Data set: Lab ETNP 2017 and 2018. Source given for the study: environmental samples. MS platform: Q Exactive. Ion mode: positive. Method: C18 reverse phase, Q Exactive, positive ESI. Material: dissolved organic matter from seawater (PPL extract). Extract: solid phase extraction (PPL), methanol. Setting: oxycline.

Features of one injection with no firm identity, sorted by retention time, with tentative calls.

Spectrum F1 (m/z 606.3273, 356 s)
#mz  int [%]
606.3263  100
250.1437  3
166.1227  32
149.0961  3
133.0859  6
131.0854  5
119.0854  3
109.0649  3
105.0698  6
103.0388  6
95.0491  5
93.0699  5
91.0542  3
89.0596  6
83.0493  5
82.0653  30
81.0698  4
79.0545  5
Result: Ranked ion formulas (unconfirmed): C32H48NO10+, score 0.77. If C32H48NO10+: assigned ions: 250.1437 C14H20NO3+, 166.1227 C10H16NO+, 149.0961 C10H13O+, 133.0859 C6H13O3+, 131.0854 C10H11+, 119.0854 C9H11+, 109.0649 C7H9O+, 105.0698 C8H9+, 103.0388 C4H7O3+, 95.0491 C6H7O+, 93.0699 C7H9+, 91.0542 C7H7+, 89.0596 C4H9O2+, 83.0493 C5H7O+, 81.0698 C6H9+, 79.0545 C6H7+.

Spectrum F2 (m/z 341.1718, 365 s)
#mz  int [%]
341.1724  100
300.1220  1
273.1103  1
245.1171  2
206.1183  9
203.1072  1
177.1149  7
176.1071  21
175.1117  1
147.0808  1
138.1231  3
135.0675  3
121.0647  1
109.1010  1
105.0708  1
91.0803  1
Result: Small ions: 121.0647 C8H9O+, 109.1010 C8H13+.

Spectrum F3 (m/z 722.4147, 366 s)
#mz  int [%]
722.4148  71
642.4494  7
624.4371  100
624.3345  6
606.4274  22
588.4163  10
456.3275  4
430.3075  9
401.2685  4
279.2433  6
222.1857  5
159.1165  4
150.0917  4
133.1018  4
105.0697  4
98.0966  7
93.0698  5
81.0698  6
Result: Losses from the precursor: H3PO4 to 624.4371. Small ions: 98.0966 C6H12N+, 93.0698 C7H9+, 81.0698 C6H9+.

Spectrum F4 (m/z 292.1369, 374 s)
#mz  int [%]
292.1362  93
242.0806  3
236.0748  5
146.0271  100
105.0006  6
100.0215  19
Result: Ranked ion formulas (unconfirmed): C16H22NO2S+, score 0.64. If right, neutral C16H21NO2S, [M+H]+. If C16H22NO2S+: main product ions: 236.0748 C12H14NO2S+, 146.0271 C5H8NO2S+, 105.0006 C3H5O2S+, 100.0215 C4H6NS+.

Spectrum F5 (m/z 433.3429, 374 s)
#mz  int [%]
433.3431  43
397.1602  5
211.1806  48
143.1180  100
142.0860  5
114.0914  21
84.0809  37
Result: Ion formula probably C26H45N2O3+.
Peak formulas, by exact mass: 84.0809 = C5H10N+; 114.0914 = C6H12NO+; 142.0860 = C7H12NO2+; 143.1180 = C7H15N2O+; 211.1806 = C12H23N2O+; 433.3431 = C26H45N2O3+ (precursor)

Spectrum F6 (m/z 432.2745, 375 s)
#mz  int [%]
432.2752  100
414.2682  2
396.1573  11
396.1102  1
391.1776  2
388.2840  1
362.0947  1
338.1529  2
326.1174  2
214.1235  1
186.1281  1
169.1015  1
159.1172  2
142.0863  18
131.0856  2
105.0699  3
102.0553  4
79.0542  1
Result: Small ions: 169.1015 C13H13+, 159.1172 C12H15+, 142.0863 C7H12NO2+, 131.0856 C10H11+, 105.0699 C8H9+, 102.0553 C4H8NO2+, 79.0542 C6H7+.

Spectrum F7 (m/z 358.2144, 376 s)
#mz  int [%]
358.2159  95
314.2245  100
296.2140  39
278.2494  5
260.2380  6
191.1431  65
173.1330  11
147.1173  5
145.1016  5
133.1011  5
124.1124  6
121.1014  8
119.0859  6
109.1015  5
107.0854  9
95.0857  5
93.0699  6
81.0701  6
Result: Ion formula probably C20H33KNO2+. Another ion of the same compound would help confirm this.
Peak formulas, by exact mass: 81.0701 = C6H9+; 93.0699 = C7H9+; 95.0857 = C7H11+; 107.0854 = C8H11+; 109.1015 = C8H13+; 119.0859 = C9H11+; 121.1014 = C9H13+; 124.1124 = C8H14N+; 133.1011 = C10H13+; 145.1016 = C11H13+; 147.1173 = C11H15+; 173.1330 = C13H17+; 191.1431 = C13H19O+; 260.2380 = C18H30N+ (loss of C2H3KO2); 314.2245 = C19H33KN+ (loss of CO2); 358.2159 = C20H33KNO2+ (precursor)

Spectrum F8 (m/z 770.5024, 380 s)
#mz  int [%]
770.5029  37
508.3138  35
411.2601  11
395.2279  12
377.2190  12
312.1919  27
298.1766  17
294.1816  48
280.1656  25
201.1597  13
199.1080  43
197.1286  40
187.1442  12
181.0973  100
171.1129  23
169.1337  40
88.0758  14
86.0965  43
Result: Small ions: 171.1129 C8H15N2O2+, 169.1337 C9H17N2O+, 88.0758 C4H10NO+, 86.0965 C5H12N+.

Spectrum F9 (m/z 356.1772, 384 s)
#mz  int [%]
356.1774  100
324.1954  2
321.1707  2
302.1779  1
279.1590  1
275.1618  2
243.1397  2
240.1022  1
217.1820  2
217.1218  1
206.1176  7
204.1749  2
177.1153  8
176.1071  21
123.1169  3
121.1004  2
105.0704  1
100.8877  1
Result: Small ions: 123.1169 C9H15+, 105.0704 C8H9+. Ranked ion formulas (unconfirmed): C21H27NO2P+, score 0.18.

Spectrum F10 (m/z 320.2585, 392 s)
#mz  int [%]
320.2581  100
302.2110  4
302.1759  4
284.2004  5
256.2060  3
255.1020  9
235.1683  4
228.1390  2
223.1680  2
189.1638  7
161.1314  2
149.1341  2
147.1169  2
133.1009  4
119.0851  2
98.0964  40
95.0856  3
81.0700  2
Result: C20H34NO2+; most likely C20H33NO2 as [M+H]+. No structure assigned.
Peak formulas, by exact mass: 81.0700 = C6H9+; 95.0856 = C7H11+; 98.0964 = C6H12N+; 119.0851 = C9H11+; 133.1009 = C10H13+; 147.1169 = C11H15+; 189.1638 = C14H21+; 235.1683 = C15H23O2+ (loss of C5H11N); 256.2060 = C18H26N+ (loss of C2H8O2); 320.2581 = C20H34NO2+ (precursor)

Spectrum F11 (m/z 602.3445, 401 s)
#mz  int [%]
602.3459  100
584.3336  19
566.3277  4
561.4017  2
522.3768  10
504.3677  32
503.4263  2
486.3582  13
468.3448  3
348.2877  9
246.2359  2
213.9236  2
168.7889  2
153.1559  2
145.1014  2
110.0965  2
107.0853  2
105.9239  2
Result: Losses from the precursor: H2O to 584.3336, H3PO4 to 504.3677. Small ions: 145.1014 C11H13+, 110.0965 C7H12N+, 107.0853 C8H11+.

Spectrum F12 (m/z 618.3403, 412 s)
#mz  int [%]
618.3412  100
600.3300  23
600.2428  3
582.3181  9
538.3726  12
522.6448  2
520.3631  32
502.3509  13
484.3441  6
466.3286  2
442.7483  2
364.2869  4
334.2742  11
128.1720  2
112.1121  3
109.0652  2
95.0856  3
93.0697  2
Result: Losses from the precursor: H2O to 600.3300, 2 H2O to 582.3181, H3PO4 to 520.3631. Small ions: 112.1121 C7H14N+, 109.0652 C7H9O+, 95.0856 C7H11+, 93.0697 C7H9+.

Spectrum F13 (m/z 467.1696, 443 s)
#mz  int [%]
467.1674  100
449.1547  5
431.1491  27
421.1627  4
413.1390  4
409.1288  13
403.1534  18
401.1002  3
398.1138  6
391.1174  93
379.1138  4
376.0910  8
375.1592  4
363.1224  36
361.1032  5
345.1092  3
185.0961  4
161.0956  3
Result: Ion formula probably C26H27O8+.
Peak formulas, by exact mass: 363.1224 = C22H19O5+; 375.1592 = C24H23O4+ (loss of C2H4O4); 391.1174 = C23H19O6+ (loss of C3H8O2); 403.1534 = C25H23O5+ (loss of CH2O2 + H2O); 409.1288 = C23H21O7+ (loss of C3H6O); 431.1491 = C26H23O6+ (loss of 2 H2O); 467.1674 = C26H27O8+ (precursor)

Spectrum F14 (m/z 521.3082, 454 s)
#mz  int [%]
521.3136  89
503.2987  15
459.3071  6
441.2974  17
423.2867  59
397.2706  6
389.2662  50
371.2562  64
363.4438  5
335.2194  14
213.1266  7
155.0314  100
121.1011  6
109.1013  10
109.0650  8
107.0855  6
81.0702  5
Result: Losses from the precursor: H2O to 503.2987, C5H8O4 to 389.2662. Ranked ion formulas (unconfirmed): C27H46NaO8+, score 0.86. If right, neutral C27H46O8, [M+Na]+. If C27H46NaO8+: main product ions: 503.2987 C27H44NaO7+, 459.3071 C26H44NaO5+, 441.2974 C26H42NaO4+, 397.2706 C24H38NaO3+, 389.2662 C22H38NaO4+, 371.2562 C22H36NaO3+, 335.2194 C18H32NaO4+, 213.1266 C15H17O+, 155.0314 C5H8NaO4+, 121.1011 C9H13+, 109.1013 C8H13+, 109.0650 C7H9O+, 107.0855 C8H11+, 81.0702 C6H9+.

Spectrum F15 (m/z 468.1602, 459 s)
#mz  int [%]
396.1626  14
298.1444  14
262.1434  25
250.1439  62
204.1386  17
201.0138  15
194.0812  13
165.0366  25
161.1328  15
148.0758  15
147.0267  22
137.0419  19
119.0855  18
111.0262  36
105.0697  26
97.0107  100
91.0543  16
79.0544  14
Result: Small ions: 161.1328 C12H17+, 119.0855 C9H11+, 105.0697 C8H9+, 91.0543 C7H7+, 79.0544 C6H7+.

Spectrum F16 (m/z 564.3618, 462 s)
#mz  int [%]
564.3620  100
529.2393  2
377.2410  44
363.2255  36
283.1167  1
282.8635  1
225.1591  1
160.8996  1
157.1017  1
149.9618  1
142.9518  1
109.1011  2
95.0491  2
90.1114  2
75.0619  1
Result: Ion formula probably C28H51N3NaO7+.
Peak formulas, by exact mass: 95.0491 = C6H7O+; 109.1011 = C8H13+; 363.2255 = C18H32N2NaO4+; 377.2410 = C19H34N2NaO4+; 564.3620 = C28H51N3NaO7+ (precursor)

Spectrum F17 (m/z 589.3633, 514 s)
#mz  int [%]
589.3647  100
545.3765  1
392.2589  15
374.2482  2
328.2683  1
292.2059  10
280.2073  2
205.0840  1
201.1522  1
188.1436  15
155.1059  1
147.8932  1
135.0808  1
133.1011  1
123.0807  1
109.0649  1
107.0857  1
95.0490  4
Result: Small ions: 135.0808 C9H11O+, 133.1011 C10H13+, 123.0807 C8H11O+, 109.0649 C7H9O+, 107.0857 C8H11+, 95.0490 C6H7O+.

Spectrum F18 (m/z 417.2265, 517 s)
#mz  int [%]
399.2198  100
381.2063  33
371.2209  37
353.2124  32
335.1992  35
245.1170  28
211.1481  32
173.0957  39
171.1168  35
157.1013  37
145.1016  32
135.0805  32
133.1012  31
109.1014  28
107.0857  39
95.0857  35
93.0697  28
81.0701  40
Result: Losses from the precursor: 2 H2O to 381.2063, CH2O2 to 371.2209. Small ions: 171.1168 C13H15+, 157.1013 C12H13+, 145.1016 C11H13+, 135.0805 C9H11O+, 133.1012 C10H13+, 109.1014 C8H13+, 107.0857 C8H11+, 95.0857 C7H11+, 93.0697 C7H9+, 81.0701 C6H9+.

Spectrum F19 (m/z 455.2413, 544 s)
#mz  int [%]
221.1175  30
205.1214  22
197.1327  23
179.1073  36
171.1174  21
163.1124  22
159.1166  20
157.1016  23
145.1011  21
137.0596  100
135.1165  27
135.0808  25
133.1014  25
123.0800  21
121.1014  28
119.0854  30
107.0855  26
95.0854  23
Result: Small ions: 171.1174 C13H15+, 159.1166 C12H15+, 157.1016 C12H13+, 145.1011 C11H13+, 135.1165 C10H15+, 135.0808 C9H11O+, 133.1014 C10H13+, 121.1014 C9H13+, 119.0854 C9H11+, 107.0855 C8H11+, 95.0854 C7H11+. Ranked ion formulas (unconfirmed): C27H35O6+, score 0.17.

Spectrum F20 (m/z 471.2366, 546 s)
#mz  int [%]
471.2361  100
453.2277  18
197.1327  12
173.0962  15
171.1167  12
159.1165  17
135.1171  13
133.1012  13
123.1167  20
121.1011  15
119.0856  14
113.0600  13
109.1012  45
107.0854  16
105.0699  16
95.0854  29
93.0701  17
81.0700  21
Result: Ion formula probably C27H35O7+.
Peak formulas, by exact mass: 81.0700 = C6H9+; 93.0701 = C7H9+; 95.0854 = C7H11+; 105.0699 = C8H9+; 107.0854 = C8H11+; 109.1012 = C8H13+; 113.0600 = C6H9O2+; 119.0856 = C9H11+; 121.1011 = C9H13+; 123.1167 = C9H15+; 133.1012 = C10H13+; 135.1171 = C10H15+; 159.1165 = C12H15+; 171.1167 = C13H15+; 173.0962 = C12H13O+; 197.1327 = C15H17+; 453.2277 = C27H33O6+ (loss of H2O); 471.2361 = C27H35O7+ (precursor)

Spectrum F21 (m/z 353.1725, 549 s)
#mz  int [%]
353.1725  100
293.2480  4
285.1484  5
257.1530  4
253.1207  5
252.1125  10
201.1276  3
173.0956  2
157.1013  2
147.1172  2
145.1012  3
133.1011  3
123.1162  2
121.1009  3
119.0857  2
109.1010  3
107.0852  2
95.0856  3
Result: Ion formula probably C20H26NaO4+.
Peak formulas, by exact mass: 95.0856 = C7H11+; 107.0852 = C8H11+; 109.1010 = C8H13+; 119.0857 = C9H11+; 121.1009 = C9H13+; 123.1162 = C9H15+; 133.1011 = C10H13+; 145.1012 = C11H13+; 147.1172 = C11H15+; 157.1013 = C12H13+; 173.0956 = C12H13O+; 201.1276 = C14H17O+; 252.1125 = C15H17NaO2+•; 253.1207 = C15H18NaO2+; 257.1530 = C17H21O2+ (loss of C3H5NaO2); 285.1484 = C18H21O3+ (loss of C2H5NaO); 353.1725 = C20H26NaO4+ (precursor)

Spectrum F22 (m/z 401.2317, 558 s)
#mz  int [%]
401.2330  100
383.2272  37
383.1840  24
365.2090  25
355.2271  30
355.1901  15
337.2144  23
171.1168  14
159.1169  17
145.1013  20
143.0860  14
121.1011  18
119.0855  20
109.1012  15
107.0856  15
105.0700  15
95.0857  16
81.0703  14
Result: Ion formula C24H33O5+; adduct and structure open.
Peak formulas, by exact mass: 81.0703 = C6H9+; 95.0857 = C7H11+; 105.0700 = C8H9+; 107.0856 = C8H11+; 109.1012 = C8H13+; 119.0855 = C9H11+; 121.1011 = C9H13+; 143.0860 = C11H11+; 145.1013 = C11H13+; 159.1169 = C12H15+; 171.1168 = C13H15+; 355.1901 = C22H27O4+ (loss of C2H6O); 355.2271 = C23H31O3+ (loss of CH2O2); 401.2330 = C24H33O5+ (precursor)

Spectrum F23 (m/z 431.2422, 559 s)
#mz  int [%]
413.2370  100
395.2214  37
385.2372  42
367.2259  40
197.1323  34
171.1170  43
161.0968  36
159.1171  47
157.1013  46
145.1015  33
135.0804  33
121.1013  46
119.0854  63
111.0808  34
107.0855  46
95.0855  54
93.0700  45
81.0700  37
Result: C25H35O6+; most likely C25H34O6 as [M+H]+. No structure assigned.
Peak formulas, by exact mass: 81.0700 = C6H9+; 93.0700 = C7H9+; 95.0855 = C7H11+; 107.0855 = C8H11+; 111.0808 = C7H11O+; 119.0854 = C9H11+; 121.1013 = C9H13+; 135.0804 = C9H11O+; 145.1015 = C11H13+; 157.1013 = C12H13+; 159.1171 = C12H15+; 161.0968 = C11H13O+; 171.1170 = C13H15+; 197.1323 = C15H17+; 367.2259 = C24H31O3+ (loss of CH2O2 + H2O); 385.2372 = C24H33O4+ (loss of CH2O2); 395.2214 = C25H31O4+ (loss of 2 H2O)

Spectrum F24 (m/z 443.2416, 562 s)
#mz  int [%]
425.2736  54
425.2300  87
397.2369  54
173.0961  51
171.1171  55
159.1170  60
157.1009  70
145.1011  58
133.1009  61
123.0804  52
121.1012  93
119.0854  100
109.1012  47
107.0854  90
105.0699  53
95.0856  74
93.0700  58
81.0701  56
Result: Ion formula probably C26H35O6+.
Structure candidates for C26H34O6 [M+H]+, most likely first: Cinobufagin, CC(=O)OC1C(c2ccc(=O)oc2)C2(C)CCC3C(CCC4CC(O)CCC43C)C23OC13: 21%; none of these: 79%
Peak formulas, by exact mass: 81.0701 = C6H9+; 93.0700 = C7H9+; 95.0856 = C7H11+; 105.0699 = C8H9+; 107.0854 = C8H11+; 109.1012 = C8H13+; 119.0854 = C9H11+; 121.1012 = C9H13+; 123.0804 = C8H11O+; 133.1009 = C10H13+; 145.1011 = C11H13+; 157.1009 = C12H13+; 159.1170 = C12H15+; 171.1171 = C13H15+; 173.0961 = C12H13O+; 397.2369 = C25H33O4+ (loss of CH2O2)

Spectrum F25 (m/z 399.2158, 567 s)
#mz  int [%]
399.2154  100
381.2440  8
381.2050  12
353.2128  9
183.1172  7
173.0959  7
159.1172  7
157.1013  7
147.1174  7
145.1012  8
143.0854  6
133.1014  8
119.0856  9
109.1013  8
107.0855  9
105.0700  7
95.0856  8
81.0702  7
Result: Ion formula probably C24H31O5+.
Peak formulas, by exact mass: 81.0702 = C6H9+; 95.0856 = C7H11+; 105.0700 = C8H9+; 107.0855 = C8H11+; 109.1013 = C8H13+; 119.0856 = C9H11+; 133.1014 = C10H13+; 143.0854 = C11H11+; 145.1012 = C11H13+; 147.1174 = C11H15+; 157.1013 = C12H13+; 159.1172 = C12H15+; 173.0959 = C12H13O+; 183.1172 = C14H15+; 381.2050 = C24H29O4+ (loss of H2O); 399.2154 = C24H31O5+ (precursor)
